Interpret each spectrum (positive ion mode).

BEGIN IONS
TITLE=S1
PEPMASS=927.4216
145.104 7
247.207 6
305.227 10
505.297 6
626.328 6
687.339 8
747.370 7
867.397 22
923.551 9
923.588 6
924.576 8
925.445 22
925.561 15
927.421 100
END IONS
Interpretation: Tentative composition C43H68NaO20+. This scan alone may not settle the call. Observed at 6.1 min.
Peak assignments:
  305.227 = C23H29+
  927.421 = precursor

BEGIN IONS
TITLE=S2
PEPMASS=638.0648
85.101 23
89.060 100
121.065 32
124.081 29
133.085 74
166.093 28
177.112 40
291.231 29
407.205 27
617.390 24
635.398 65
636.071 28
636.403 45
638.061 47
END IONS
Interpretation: Fragments with one fitting formula: 89.060 C4H9O2+, 85.101 C6H13+. Possible markers: 89.060 (polyethylene glycol unit). Observed at 6.1 min.

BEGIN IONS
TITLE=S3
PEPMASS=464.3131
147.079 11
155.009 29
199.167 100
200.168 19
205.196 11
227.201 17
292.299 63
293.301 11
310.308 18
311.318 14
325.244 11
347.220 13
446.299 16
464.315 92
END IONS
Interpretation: The ion is C23H47NO6P+. This scan alone may not settle the call. Observed at 6.1 min.
Peak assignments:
  147.079 = C10H11O+
  155.009 = C3H8O5P+
  199.167 = C12H23O2+
  227.201 = C14H27O2+
  292.299 = C20H38N+
  310.308 = C20H40NO+
  446.299 = C23H45NO5P+ (loss of H2O)
  464.315 = precursor

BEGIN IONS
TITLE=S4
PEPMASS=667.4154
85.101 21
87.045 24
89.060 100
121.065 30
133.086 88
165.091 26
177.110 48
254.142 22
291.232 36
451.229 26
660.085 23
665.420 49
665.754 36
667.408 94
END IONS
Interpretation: Fragments with one fitting formula: 121.065 C8H9O+, 89.060 C4H9O2+, 85.101 C6H13+. Possible markers: 89.060 (polyethylene glycol unit). Observed at 6.1 min.

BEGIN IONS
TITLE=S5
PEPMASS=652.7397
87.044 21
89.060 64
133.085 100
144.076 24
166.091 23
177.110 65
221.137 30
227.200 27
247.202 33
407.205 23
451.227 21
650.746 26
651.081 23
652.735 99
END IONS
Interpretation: Fragments with one fitting formula: 89.060 C4H9O2+, 87.044 C4H7O2+. Possible markers: 89.060 (polyethylene glycol unit). Observed at 6.1 min.

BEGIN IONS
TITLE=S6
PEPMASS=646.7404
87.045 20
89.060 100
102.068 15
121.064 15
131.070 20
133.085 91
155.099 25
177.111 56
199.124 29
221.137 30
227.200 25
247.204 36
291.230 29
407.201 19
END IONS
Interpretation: Fragments with one fitting formula: 89.060 C4H9O2+, 87.045 C4H7O2+. Possible markers: 89.060 (polyethylene glycol unit). Observed at 6.1 min.

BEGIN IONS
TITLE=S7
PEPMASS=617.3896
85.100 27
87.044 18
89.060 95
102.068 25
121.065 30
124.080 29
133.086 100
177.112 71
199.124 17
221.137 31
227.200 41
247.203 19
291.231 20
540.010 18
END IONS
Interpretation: Fragments with one fitting formula: 89.060 C4H9O2+, 87.044 C4H7O2+, 85.100 C6H13+. Possible markers: 89.060 (polyethylene glycol unit). Observed at 6.1 min.

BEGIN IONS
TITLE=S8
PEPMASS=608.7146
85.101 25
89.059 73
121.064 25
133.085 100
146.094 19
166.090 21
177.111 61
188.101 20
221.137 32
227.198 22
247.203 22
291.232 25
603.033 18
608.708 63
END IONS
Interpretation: Fragments with one fitting formula: 89.059 C4H9O2+, 85.101 C6H13+. Possible markers: 89.059 (polyethylene glycol unit). Observed at 6.1 min.

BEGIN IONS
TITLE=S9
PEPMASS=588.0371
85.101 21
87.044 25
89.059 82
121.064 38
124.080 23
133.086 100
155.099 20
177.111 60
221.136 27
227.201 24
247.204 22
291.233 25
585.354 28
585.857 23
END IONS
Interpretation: Fragments with one fitting formula: 89.059 C4H9O2+, 87.044 C4H7O2+, 85.101 C6H13+. Possible markers: 89.059 (polyethylene glycol unit). Observed at 6.1 min.

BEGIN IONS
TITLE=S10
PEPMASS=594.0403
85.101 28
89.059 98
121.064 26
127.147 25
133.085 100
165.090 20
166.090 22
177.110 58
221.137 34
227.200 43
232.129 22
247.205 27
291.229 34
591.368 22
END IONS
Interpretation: Fragments with one fitting formula: 127.147 C9H19+, 89.059 C4H9O2+, 85.101 C6H13+. Possible markers: 89.059 (polyethylene glycol unit). Observed at 6.1 min.

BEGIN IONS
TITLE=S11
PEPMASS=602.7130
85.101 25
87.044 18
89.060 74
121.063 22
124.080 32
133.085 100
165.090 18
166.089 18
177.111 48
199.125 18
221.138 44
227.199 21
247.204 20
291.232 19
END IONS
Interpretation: Fragments with one fitting formula: 89.060 C4H9O2+, 87.044 C4H7O2+, 85.101 C6H13+. Possible markers: 89.060 (polyethylene glycol unit). Observed at 6.2 min.

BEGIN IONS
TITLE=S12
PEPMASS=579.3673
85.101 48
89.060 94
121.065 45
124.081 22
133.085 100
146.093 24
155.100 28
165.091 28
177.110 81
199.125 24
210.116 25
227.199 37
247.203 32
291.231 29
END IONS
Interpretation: Fragments with one fitting formula: 89.060 C4H9O2+, 85.101 C6H13+. Possible markers: 89.060 (polyethylene glycol unit). Observed at 6.2 min.

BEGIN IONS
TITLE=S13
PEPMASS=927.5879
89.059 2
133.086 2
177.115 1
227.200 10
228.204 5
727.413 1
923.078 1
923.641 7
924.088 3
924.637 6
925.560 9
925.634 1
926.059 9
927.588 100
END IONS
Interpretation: Tentative composition C44H88NaO18+. This scan alone may not settle the call. Observed at 6.2 min.

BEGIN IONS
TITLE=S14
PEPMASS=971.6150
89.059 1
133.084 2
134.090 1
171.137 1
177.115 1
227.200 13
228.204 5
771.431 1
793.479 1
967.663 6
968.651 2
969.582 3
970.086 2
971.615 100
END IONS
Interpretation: Tentative composition C46H92NaO19+. This ion alone may not settle the call. Observed at 6.2 min.

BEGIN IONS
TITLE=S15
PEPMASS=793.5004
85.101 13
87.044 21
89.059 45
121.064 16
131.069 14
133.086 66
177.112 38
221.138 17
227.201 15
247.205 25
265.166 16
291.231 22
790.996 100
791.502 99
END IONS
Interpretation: Fragments with one fitting formula: 133.086 C6H13O3+, 89.059 C4H9O2+, 87.044 C4H7O2+, 85.101 C6H13+. Possible markers: 133.086 (polyethylene glycol unit), 89.059 (polyethylene glycol unit). Observed at 6.2 min.

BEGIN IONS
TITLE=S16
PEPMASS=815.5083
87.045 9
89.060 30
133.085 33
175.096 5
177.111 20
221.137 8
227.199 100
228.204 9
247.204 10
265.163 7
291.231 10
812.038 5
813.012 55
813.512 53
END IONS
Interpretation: Fragments with one fitting formula: 89.060 C4H9O2+. Possible markers: 89.060 (polyethylene glycol unit). Observed at 6.2 min.

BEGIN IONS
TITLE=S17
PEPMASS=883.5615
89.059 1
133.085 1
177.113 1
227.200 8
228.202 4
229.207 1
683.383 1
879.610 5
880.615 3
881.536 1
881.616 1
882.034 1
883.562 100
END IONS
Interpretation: Tentatively CCCCCCCCCCCC(=O)OCCOCCOCCOCCOCCOCCOCCOCCOCCOCCOCCOCCOCCOCCOCCO or a related isomer (C42H84O17, [M+Na]+). Observed at 6.2 min.

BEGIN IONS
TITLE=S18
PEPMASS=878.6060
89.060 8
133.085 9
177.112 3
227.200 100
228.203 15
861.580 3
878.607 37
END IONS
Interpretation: Likely CCCCCCCCCCCC(=O)OCCOCCOCCOCCOCCOCCOCCOCCOCCOCCOCCOCCOCCOCCOCCO or a close isomer (C42H84O17, [M+NH4]+). Observed at 6.2 min.
Peak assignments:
  89.060 = C4H9O2+
  133.085 = C6H13O3+
  227.200 = C14H27O2+
  878.607 = precursor
Candidates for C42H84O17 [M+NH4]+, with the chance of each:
  76% CCCCCCCCCCCC(=O)OCCOCCOCCOCCOCCOCCOCCOCCOCCOCCOCCOCCOCCOCCOCCO
  24% not listed

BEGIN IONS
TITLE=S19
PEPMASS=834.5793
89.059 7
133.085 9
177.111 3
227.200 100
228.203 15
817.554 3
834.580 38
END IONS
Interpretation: Likely CCCCCCCCCCCC(=O)OCCOCCOCCOCCOCCOCCOCCOCCOCCOCCOCCOCCOCCOCCO or a close isomer (C40H80O16, [M+NH4]+). Class: Fatty Acyls. Observed at 6.2 min.
Peak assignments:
  89.059 = C4H9O2+
  133.085 = C6H13O3+
  227.200 = C14H27O2+
  834.580 = precursor
Candidates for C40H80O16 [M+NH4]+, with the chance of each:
  76% CCCCCCCCCCCC(=O)OCCOCCOCCOCCOCCOCCOCCOCCOCCOCCOCCOCCOCCOCCO
  24% not listed

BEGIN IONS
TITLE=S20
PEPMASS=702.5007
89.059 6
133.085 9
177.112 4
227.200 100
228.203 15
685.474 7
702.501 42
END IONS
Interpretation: Likely CCCCCCCCCCCC(=O)OCCOCCOCCOCCOCCOCCOCCOCCOCCOCCOCCO or a close isomer (C34H68O13, [M+NH4]+). Observed at 6.2 min.
Peak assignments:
  89.059 = C4H9O2+
  133.085 = C6H13O3+
  177.112 = C8H17O4+
  227.200 = C14H27O2+
  685.474 = C34H69O13+ (loss of NH3)
  702.501 = precursor
Candidates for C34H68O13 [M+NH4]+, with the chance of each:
  76% CCCCCCCCCCCC(=O)OCCOCCOCCOCCOCCOCCOCCOCCOCCOCCOCCO
  24% not listed

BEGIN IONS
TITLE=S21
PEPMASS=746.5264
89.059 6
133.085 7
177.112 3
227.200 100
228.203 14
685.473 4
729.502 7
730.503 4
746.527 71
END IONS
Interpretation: Likely CCCCCCCCCCCC(=O)OCCOCCOCCOCCOCCOCCOCCOCCOCCOCCOCCOCCO or a close isomer (C36H72O14, [M+NH4]+). Observed at 6.2 min.
Peak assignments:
  89.059 = C4H9O2+
  133.085 = C6H13O3+
  227.200 = C14H27O2+
  685.473 = C34H69O13+ (loss of C2H7NO)
  729.502 = C36H73O14+ (loss of NH3)
  746.527 = precursor
Candidates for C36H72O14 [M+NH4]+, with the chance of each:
  72% CCCCCCCCCCCC(=O)OCCOCCOCCOCCOCCOCCOCCOCCOCCOCCOCCOCCO
  28% not listed

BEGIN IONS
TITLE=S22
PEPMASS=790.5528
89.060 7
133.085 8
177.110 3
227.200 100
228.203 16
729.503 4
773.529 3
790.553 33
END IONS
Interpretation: Likely CCCCCCCCCCCC(=O)OCCOCCOCCOCCOCCOCCOCCOCCOCCOCCOCCOCCOCCO or a close isomer (C38H76O15, [M+NH4]+). Observed at 6.2 min.
Peak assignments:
  89.060 = C4H9O2+
  133.085 = C6H13O3+
  227.200 = C14H27O2+
  790.553 = precursor
Candidates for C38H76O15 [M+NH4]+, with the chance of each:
  74% CCCCCCCCCCCC(=O)OCCOCCOCCOCCOCCOCCOCCOCCOCCOCCOCCOCCOCCO
  26% not listed

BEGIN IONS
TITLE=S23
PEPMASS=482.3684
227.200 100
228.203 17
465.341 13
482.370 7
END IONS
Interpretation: Likely CCCCCCCCCCCC(=O)OCCOCCOCCOCCOCCOCCO or a close isomer (C24H48O8, [M+NH4]+). Observed at 6.3 min.
Peak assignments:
  227.200 = C14H27O2+
  465.341 = C24H49O8+ (loss of NH3)
  482.370 = precursor
Candidates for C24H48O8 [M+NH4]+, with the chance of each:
  77% CCCCCCCCCCCC(=O)OCCOCCOCCOCCOCCOCCO
  23% not listed

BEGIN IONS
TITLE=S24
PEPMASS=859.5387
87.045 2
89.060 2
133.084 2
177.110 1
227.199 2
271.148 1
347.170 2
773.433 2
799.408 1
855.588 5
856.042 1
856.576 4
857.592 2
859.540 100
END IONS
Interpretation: Tentative composition C43H80NaO15+. This scan alone may not settle the call. Observed at 6.3 min.

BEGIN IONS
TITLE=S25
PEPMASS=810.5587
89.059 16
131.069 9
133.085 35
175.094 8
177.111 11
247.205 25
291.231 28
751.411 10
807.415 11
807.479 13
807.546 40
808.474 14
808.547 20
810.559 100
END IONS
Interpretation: Tentative composition C41H80NO14+. This scan alone may not settle the call. Observed at 6.3 min.

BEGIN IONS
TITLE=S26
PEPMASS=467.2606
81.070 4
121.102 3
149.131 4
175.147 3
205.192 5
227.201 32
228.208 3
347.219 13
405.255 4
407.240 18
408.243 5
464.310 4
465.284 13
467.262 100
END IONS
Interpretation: Ion C23H40NaO8+, likely [M+Na]+ of C23H40O8; structure open. Observed at 6.3 min.

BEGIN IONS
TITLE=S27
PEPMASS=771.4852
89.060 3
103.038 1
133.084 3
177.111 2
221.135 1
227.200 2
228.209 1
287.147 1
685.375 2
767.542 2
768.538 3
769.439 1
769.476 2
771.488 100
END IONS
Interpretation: Tentative composition C39H72NaO13+. This scan alone may not settle the call. Observed at 6.3 min.

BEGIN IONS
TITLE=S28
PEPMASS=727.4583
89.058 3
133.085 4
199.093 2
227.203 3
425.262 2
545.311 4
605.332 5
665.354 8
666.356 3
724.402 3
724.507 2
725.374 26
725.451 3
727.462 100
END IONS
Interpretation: The ion is C37H68NaO12+. This ion alone may not settle the call. Observed at 6.4 min.

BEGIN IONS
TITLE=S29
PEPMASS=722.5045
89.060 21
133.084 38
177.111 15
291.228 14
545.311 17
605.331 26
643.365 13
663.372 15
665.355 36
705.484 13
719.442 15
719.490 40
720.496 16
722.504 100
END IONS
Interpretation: The ion is C37H72NO12+. This scan alone may not settle the call. Observed at 6.4 min.

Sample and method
Organism or sample type: Homo sapiens
MS platform: maXis impact HD
Preparation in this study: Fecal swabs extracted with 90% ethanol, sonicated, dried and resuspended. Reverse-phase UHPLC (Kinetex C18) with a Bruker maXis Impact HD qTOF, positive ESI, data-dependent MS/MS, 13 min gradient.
Extract: 90% ethanol-water
Material: stool (fecal swab)
Method: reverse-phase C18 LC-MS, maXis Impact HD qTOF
Project: American Gut Phase 1 - Metabolomics
Tags: human, stool, fecal, metabolome
MassIVE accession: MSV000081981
